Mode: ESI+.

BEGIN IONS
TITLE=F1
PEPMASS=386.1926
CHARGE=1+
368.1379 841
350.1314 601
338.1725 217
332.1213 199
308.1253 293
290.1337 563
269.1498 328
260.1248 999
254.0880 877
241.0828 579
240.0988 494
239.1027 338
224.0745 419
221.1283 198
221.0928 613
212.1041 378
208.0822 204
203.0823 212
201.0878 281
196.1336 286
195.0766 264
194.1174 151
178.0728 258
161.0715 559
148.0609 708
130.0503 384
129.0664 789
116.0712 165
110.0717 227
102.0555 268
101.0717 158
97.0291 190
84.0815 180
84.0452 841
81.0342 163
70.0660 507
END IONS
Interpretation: Small ions: 130.0503 C5H8NO3+, 129.0664 C5H9N2O2+, 116.0712 C5H10NO2+, 110.0717 C5H8N3+, 102.0555 C4H8NO2+, 101.0717 C4H9N2O+, 97.0291 C5H5O2+, 84.0815 C5H10N+, 84.0452 C4H6NO+, 81.0342 C5H5O+, 70.0660 C4H8N+. Often a marker: 110.0717 (histidine immonium), 84.0815 (lysine or pipecolate immonium), 84.0452 (glutamate or glutamine fragment); isomers are possible. RT 4.9 min.

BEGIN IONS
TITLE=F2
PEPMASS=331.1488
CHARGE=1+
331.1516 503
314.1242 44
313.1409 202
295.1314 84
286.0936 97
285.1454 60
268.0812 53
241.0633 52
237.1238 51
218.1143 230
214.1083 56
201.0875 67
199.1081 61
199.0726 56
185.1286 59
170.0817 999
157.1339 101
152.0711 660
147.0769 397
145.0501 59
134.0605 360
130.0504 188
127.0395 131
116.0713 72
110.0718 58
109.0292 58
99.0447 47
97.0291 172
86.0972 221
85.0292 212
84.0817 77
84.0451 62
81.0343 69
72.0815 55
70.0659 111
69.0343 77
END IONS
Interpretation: Best ion formula, uncertain: C14H23N2O7+. RT 4.9 min.
Fragment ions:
  m/z 69.0343 C4H5O+
  m/z 70.0659 C4H8N+
  m/z 72.0815 C4H10N+
  m/z 81.0343 C5H5O+
  m/z 84.0451 C4H6NO+
  m/z 84.0817 C5H10N+
  m/z 85.0292 C4H5O2+
  m/z 86.0972 C5H12N+
  m/z 97.0291 C5H5O2+
  m/z 99.0447 C5H7O2+
  m/z 109.0292 C6H5O2+
  m/z 116.0713 C5H10NO2+
  m/z 127.0395 C6H7O3+
  m/z 130.0504 C5H8NO3+
  m/z 134.0605 C8H8NO+
  m/z 145.0501 C6H9O4+
  m/z 147.0769 C5H11N2O3+
  m/z 152.0711 C8H10NO2+
  m/z 157.1339 C8H17N2O+
  m/z 170.0817 C8H12NO3+
  m/z 185.1286 C9H17N2O2+
  m/z 199.0726 C8H11N2O4+
  m/z 199.1081 C9H15N2O3+
  m/z 201.0875 C8H13N2O4+
  m/z 214.1083 C10H16NO4+
  m/z 237.1238 C12H17N2O3+
  m/z 285.1454 C13H21N2O5+
  m/z 286.0936 C12H16NO7+
  m/z 313.1409 C14H21N2O6+
  m/z 314.1242 C14H20NO7+
  m/z 331.1516 precursor

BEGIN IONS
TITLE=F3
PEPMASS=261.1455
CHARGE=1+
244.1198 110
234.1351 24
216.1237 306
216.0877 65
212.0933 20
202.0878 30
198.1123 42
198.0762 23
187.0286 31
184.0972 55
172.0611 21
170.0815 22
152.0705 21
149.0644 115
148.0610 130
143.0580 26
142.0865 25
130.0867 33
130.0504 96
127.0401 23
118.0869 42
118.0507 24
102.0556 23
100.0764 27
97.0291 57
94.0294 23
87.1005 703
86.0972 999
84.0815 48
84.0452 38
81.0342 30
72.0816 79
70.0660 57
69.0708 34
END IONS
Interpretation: Best ion formula, uncertain: C11H21N2O5+. This scan alone may not settle the call. RT 4.9 min.
Chance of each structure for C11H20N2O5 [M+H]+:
  Isoleucylglutamate, CCC(C)C(N)C(=O)NC(CCC(=O)O)C(=O)O, p=0.09
  Leu-Glu, CC(C)CC(N)C(=O)NC(CCC(=O)O)C(=O)O, p=0.04
  not listed, p=0.87
Fragment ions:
  m/z 70.0660 C4H8N+
  m/z 72.0816 C4H10N+
  m/z 84.0815 C5H10N+
  m/z 86.0972 C5H12N+
  m/z 97.0291 C5H5O2+
  m/z 118.0869 C5H12NO2+
  m/z 130.0504 C5H8NO3+
  m/z 148.0610 C5H10NO4+
  m/z 184.0972 C9H14NO3+
  m/z 216.0877 C9H14NO5+
  m/z 216.1237 C10H18NO4+
  m/z 244.1198 C11H18NO5+

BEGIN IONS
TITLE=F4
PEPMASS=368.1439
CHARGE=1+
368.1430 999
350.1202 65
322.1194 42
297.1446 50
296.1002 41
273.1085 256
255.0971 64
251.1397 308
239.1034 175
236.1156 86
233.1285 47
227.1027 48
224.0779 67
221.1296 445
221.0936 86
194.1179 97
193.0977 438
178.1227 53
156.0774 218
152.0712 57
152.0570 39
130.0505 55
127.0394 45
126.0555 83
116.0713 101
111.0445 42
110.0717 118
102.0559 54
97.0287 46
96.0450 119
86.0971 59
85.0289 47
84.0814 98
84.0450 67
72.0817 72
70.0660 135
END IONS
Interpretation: Neutral losses: C5H7NO3 to 239.1034. Small ions: 156.0774 C6H10N3O2+, 152.0712 C8H10NO2+, 130.0505 C5H8NO3+, 127.0394 C6H7O3+, 126.0555 C6H8NO2+, 116.0713 C5H10NO2+, 111.0445 C6H7O2+, 110.0717 C5H8N3+, 102.0559 C4H8NO2+, 97.0287 C5H5O2+, 96.0450 C5H6NO+, 86.0971 C5H12N+, 85.0289 C4H5O2+, 84.0814 C5H10N+, 84.0450 C4H6NO+, 72.0817 C4H10N+, 70.0660 C4H8N+. Often a marker: 110.0717 (histidine immonium), 84.0814 (lysine or pipecolate immonium), 84.0450 (glutamate or glutamine fragment); isomers are possible. RT 4.9 min.

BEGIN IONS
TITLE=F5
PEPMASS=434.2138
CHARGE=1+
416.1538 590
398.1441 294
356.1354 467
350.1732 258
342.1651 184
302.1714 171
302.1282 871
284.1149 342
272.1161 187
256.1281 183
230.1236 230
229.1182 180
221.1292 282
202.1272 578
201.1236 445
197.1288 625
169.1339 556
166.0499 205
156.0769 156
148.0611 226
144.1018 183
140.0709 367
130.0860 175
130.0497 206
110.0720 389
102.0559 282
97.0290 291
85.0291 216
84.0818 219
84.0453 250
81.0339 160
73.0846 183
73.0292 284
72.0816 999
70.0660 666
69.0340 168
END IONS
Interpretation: Ranked ion formulas (unconfirmed): C18H32N3O9+ (score 0.09, explains 81%). Small ions: 156.0769 C6H10N3O2+, 148.0611 C5H10NO4+, 140.0709 C7H10NO2+, 110.0720 C5H8N3+, 102.0559 C4H8NO2+, 97.0290 C5H5O2+, 85.0291 C4H5O2+, 84.0818 C5H10N+, 84.0453 C4H6NO+, 81.0339 C5H5O+, 73.0292 C3H5O2+, 72.0816 C4H10N+, 70.0660 C4H8N+, 69.0340 C4H5O+. Often a marker: 110.0720 (histidine immonium), 84.0818 (lysine or pipecolate immonium), 84.0453 (glutamate or glutamine fragment); isomers are possible. RT 4.9 min.

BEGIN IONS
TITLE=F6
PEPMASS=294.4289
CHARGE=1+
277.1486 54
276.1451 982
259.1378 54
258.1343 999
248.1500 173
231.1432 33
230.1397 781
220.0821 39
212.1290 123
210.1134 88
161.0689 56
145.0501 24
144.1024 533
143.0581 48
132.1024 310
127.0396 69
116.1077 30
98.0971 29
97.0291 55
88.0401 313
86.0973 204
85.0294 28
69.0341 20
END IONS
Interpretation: Small ions: 88.0401 C3H6NO2+, 86.0973 C5H12N+. Often a marker: 86.0973 (leucine or isoleucine immonium); isomers are possible. RT 4.9 min.

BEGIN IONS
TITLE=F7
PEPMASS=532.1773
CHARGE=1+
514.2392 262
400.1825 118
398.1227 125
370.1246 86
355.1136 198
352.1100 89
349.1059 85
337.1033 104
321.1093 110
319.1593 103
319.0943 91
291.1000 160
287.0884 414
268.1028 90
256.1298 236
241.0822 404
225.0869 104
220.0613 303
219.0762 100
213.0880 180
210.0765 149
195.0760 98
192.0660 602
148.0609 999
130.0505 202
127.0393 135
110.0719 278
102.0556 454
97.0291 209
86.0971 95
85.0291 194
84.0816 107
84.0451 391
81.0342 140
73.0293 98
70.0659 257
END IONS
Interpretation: Ranked ion formulas (unconfirmed): C21H30N3O13+ (score 0.27, explains 91%). Small ions: 130.0505 C5H8NO3+, 127.0393 C6H7O3+, 110.0719 C5H8N3+, 102.0556 C4H8NO2+, 97.0291 C5H5O2+, 86.0971 C5H12N+, 85.0291 C4H5O2+, 84.0816 C5H10N+, 84.0451 C4H6NO+, 81.0342 C5H5O+, 73.0293 C3H5O2+, 70.0659 C4H8N+. Often a marker: 110.0719 (histidine immonium), 84.0451 (glutamate or glutamine fragment), 70.0659 (proline immonium); isomers are possible. RT 4.9 min.

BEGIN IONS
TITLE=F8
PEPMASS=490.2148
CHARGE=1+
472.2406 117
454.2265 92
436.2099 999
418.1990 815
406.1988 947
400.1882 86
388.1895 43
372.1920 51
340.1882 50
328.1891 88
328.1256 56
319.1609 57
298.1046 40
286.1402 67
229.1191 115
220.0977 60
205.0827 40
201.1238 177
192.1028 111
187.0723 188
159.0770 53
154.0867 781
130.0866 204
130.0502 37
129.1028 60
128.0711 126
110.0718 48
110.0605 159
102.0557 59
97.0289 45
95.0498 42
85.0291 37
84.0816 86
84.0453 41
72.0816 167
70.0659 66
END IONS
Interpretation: Small ions: 159.0770 C6H11N2O3+, 154.0867 C8H12NO2+, 130.0866 C6H12NO2+, 129.1028 C6H13N2O+, 128.0711 C6H10NO2+, 110.0605 C6H8NO+, 102.0557 C4H8NO2+, 84.0816 C5H10N+, 72.0816 C4H10N+, 70.0659 C4H8N+. RT 4.9 min.

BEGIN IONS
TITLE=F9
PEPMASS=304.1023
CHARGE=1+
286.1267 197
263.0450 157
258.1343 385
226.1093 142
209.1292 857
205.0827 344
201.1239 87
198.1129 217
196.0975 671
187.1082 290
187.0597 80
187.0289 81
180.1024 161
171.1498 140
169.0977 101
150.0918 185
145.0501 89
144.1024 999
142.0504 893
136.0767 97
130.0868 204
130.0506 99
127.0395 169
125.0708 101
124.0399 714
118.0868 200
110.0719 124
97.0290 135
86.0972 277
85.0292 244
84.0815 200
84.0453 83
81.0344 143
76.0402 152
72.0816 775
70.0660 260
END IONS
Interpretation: Likely formula C12H17NO8 ([M+H]+, ion C12H18NO8+). RT 4.9 min.
Fragment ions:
  m/z 70.0660 C4H8N+
  m/z 72.0816 C4H10N+
  m/z 76.0402 C2H6NO2+
  m/z 81.0344 C5H5O+
  m/z 84.0453 C4H6NO+
  m/z 84.0815 C5H10N+
  m/z 85.0292 C4H5O2+
  m/z 86.0972 C5H12N+
  m/z 97.0290 C5H5O2+
  m/z 118.0868 C5H12NO2+
  m/z 124.0399 C6H6NO2+
  m/z 127.0395 C6H7O3+
  m/z 130.0506 C5H8NO3+
  m/z 130.0868 C6H12NO2+
  m/z 136.0767 C8H10NO+
  m/z 142.0504 C6H8NO3+
  m/z 144.1024 C7H14NO2+
  m/z 145.0501 C6H9O4+
  m/z 150.0918 C9H12NO+
  m/z 180.1024 C10H14NO2+
  m/z 196.0975 C10H14NO3+
  m/z 198.1129 C10H16NO3+
  m/z 226.1093 C11H16NO4+

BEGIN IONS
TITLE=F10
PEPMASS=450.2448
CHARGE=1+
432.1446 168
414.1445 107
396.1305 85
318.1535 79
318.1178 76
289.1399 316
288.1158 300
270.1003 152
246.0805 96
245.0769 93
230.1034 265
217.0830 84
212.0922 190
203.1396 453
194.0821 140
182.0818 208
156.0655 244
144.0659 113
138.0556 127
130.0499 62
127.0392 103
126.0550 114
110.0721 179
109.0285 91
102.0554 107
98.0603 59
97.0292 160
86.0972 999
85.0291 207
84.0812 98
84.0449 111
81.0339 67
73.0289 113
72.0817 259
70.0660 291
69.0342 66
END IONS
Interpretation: Small ions: 144.0659 C6H10NO3+, 138.0556 C7H8NO2+, 130.0499 C5H8NO3+, 127.0392 C6H7O3+, 110.0721 C5H8N3+, 102.0554 C4H8NO2+, 98.0603 C5H8NO+, 97.0292 C5H5O2+, 86.0972 C5H12N+, 85.0291 C4H5O2+, 84.0812 C5H10N+, 84.0449 C4H6NO+, 81.0339 C5H5O+, 73.0289 C3H5O2+, 72.0817 C4H10N+, 70.0660 C4H8N+, 69.0342 C4H5O+. Often a marker: 110.0721 (histidine immonium), 86.0972 (leucine or isoleucine immonium), 70.0660 (proline immonium); isomers are possible. RT 4.9 min.

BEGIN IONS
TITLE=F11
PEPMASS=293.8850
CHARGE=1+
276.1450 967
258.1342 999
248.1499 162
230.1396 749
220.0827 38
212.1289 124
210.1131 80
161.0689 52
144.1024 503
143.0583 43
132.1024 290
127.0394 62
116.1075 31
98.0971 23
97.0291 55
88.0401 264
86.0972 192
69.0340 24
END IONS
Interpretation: Small ions: 88.0401 C3H6NO2+, 86.0972 C5H12N+. Often a marker: 86.0972 (leucine or isoleucine immonium); isomers are possible. RT 4.9 min.

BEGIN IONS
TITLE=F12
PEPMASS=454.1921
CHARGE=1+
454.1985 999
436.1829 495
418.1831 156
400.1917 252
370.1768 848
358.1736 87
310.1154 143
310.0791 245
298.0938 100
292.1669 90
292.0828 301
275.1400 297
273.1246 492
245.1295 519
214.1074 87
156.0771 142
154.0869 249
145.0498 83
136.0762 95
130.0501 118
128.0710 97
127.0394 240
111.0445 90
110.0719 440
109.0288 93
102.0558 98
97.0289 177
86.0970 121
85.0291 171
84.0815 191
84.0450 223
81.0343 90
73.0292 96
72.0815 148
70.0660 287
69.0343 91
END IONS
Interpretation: Neutral losses: H2O to 436.1829. Small ions: 156.0771 C6H10N3O2+, 154.0869 C8H12NO2+, 136.0762 C8H10NO+, 130.0501 C5H8NO3+, 128.0710 C6H10NO2+, 127.0394 C6H7O3+, 111.0445 C6H7O2+, 110.0719 C5H8N3+, 109.0288 C6H5O2+, 102.0558 C4H8NO2+, 97.0289 C5H5O2+, 86.0970 C5H12N+, 85.0291 C4H5O2+, 84.0815 C5H10N+, 84.0450 C4H6NO+, 81.0343 C5H5O+, 73.0292 C3H5O2+, 72.0815 C4H10N+, 70.0660 C4H8N+, 69.0343 C4H5O+. Often a marker: 110.0719 (histidine immonium), 84.0815 (lysine or pipecolate immonium), 84.0450 (glutamate or glutamine fragment); isomers are possible. RT 4.9 min.

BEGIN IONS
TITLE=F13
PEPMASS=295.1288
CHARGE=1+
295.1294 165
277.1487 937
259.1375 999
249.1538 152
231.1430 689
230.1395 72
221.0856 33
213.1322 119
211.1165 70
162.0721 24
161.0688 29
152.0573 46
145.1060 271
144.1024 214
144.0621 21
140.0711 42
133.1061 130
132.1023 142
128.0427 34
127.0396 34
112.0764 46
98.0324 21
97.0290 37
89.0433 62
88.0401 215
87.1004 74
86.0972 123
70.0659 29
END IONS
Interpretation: Small ions: 144.1024 C7H14NO2+, 132.1023 C6H14NO2+, 88.0401 C3H6NO2+, 86.0972 C5H12N+. RT 4.9 min.

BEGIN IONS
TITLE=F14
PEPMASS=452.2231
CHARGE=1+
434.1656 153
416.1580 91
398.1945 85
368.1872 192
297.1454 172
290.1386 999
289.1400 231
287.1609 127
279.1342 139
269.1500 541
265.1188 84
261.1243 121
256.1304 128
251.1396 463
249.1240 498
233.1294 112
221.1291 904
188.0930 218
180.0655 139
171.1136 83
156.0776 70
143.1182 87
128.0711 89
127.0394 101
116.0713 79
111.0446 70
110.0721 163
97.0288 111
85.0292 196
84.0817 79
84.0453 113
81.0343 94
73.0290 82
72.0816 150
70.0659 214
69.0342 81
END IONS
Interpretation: Small ions: 171.1136 C8H15N2O2+, 156.0776 C6H10N3O2+, 143.1182 C7H15N2O+, 128.0711 C6H10NO2+, 127.0394 C6H7O3+, 116.0713 C5H10NO2+, 111.0446 C6H7O2+, 110.0721 C5H8N3+, 97.0288 C5H5O2+, 85.0292 C4H5O2+, 84.0817 C5H10N+, 84.0453 C4H6NO+, 81.0343 C5H5O+, 73.0290 C3H5O2+, 72.0816 C4H10N+, 70.0659 C4H8N+, 69.0342 C4H5O+. Often a marker: 110.0721 (histidine immonium), 70.0659 (proline immonium); isomers are possible. RT 4.9 min.

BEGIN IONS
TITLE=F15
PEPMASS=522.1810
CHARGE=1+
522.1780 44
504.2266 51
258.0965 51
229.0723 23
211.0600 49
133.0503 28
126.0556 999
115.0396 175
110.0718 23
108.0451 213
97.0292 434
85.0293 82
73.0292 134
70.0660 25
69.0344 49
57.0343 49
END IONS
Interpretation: Best ion formula, uncertain: C21H32NO14+. RT 4.9 min.
Fragment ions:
  m/z 57.0343 C3H5O+
  m/z 69.0344 C4H5O+
  m/z 73.0292 C3H5O2+
  m/z 85.0293 C4H5O2+
  m/z 97.0292 C5H5O2+
  m/z 108.0451 C6H6NO+
  m/z 115.0396 C5H7O3+
  m/z 126.0556 C6H8NO2+
  m/z 522.1780 precursor

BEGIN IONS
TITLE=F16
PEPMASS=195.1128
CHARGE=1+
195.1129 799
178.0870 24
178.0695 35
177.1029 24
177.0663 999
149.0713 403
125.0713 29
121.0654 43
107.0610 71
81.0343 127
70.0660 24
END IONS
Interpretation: Likely formula C10H14N2O2 ([M+H]+, ion C10H15N2O2+). RT 4.9 min.

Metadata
Source given for the study: cereal vinegar sediment (food)
Mass spectrometer: Q Exactive HF-X
Study design: Untargeted LC-MS/MS profiling of the metabolite composition of cereal vinegar sediment, a precipitate from traditional grain vinegar. Runs are replicate extracts of the same sediment in positive mode; the hepatoprotective mouse study is not part of these runs.
Method: positive mode, HSS T3, Q Exactive HF-X
Extract: 80% methanol
Material: cereal vinegar sediment
Data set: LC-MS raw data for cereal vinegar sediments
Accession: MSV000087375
